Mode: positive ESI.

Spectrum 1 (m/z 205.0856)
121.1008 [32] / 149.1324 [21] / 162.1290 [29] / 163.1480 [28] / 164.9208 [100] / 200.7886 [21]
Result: Tentative composition C12H13O3+. A better scan would help confirm this. tR 587 s.

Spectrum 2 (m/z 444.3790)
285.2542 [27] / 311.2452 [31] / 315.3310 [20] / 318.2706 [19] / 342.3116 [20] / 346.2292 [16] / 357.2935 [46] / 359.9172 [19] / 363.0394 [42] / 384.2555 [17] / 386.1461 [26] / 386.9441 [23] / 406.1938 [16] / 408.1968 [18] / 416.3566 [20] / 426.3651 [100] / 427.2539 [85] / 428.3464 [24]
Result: Likely siloxane background ion. A better scan would help confirm this. (p = 0.93). tR 590 s.

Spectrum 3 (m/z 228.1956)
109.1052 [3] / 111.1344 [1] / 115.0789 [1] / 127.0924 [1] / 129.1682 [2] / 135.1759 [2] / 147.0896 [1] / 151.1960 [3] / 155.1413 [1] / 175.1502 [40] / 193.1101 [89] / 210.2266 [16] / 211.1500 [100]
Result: Composition C13H26NO2+; not identified further. A better scan would help confirm this. Some main peaks are unassigned, so the spectrum may be mixed. tR 596 s.

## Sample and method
Source: Homo sapiens
MS platform: LTQ Velos ETD
Run details: clinical group: undiagnosed disease network participant (proband or relative); material: blood plasma; method: LC-MS/MS lipidomics positive mode
Dataset: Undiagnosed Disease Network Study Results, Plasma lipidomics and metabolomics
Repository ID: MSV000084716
